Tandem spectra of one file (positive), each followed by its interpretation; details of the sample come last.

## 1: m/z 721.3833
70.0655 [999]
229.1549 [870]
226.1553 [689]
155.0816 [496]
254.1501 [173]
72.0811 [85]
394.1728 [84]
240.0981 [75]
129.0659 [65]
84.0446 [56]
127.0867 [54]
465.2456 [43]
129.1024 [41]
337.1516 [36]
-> By mass alone: 155.0816 C7H11N2O2+, 129.0659 C5H9N2O2+, 127.0867 C6H11N2O+, 84.0446 C4H6NO+, 72.0811 C4H10N+, 70.0655 C4H8N+. Often a marker: 70.0655 (proline immonium); isomers are possible. Eluted at 5.4 min.

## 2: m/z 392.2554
120.0809 [999] C8H10N+
86.0966 [665] C5H12N+
233.1650 [608] C14H21N2O+
261.1601 [170] C15H21N2O2+
70.0655 [155] C4H8N+
279.1707 [92] C15H23N2O3+
116.0705 [47] C5H10NO2+
72.0811 [35]
-> [M+H]+ of C21H33N3O4; a weak lead is Leu-Phe-Ile, CCC(C)C(NC(=O)C(Cc1ccccc1)NC(=O)C(N)CC(C)C)C(=O)O or something close to it. Eluted at 5.3 min.
Candidates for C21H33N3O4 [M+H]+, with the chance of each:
- Ile-Phe-Ile, CCC(C)C(N)C(=O)NC(Cc1ccccc1)C(=O)NC(C(=O)O)C(C)CC (0.09)
- Leu-Phe-Ile, CCC(C)C(NC(=O)C(Cc1ccccc1)NC(=O)C(N)CC(C)C)C(=O)O (0.07)
- Leu-Phe-Leu, CC(C)CC(N)C(=O)NC(Cc1ccccc1)C(=O)NC(CC(C)C)C(=O)O (0.05)
- Ile-Phe-Leu, CCC(C)C(N)C(=O)NC(Cc1ccccc1)C(=O)NC(CC(C)C)C(=O)O (0.03)
- none of these (0.76)

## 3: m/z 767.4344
70.0655 [999] C4H8N+
212.1033 [442] C9H14N3O3+
183.1494 [406] C10H19N2O+
328.2226 [270] C16H30N3O4+
211.1439 [256] C11H19N2O2+
244.1294 [248] C10H18N3O4+
86.0966 [223] C5H12N+
72.0812 [100] C4H10N+
167.0818 [82] C8H11N2O2+
184.1083 [81] C8H14N3O2+
539.3203 [63]
120.0810 [60] C8H10N+
201.1241 [58] C9H17N2O3+
195.0775 [57] C9H11N2O3+
-> Best ion formula, uncertain: C35H59N8O11+. Eluted at 5.3 min.

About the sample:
Source: Bacteroides thetaiotaomicron
Instrument: Q Exactive
Preparation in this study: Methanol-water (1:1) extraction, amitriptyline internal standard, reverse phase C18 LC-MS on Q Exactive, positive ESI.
Run details: strain: VPI-5482; extract: methanol-water (1:1); method: C18 reverse phase, positive ESI, Q Exactive; time: 6 h; material: culture supernatant; medium: diluted BHI; treatment: none (BHI only); dose: 100 uL; setting: anaerobic
Study: Bacteroides thetaiotaomicron
Keywords: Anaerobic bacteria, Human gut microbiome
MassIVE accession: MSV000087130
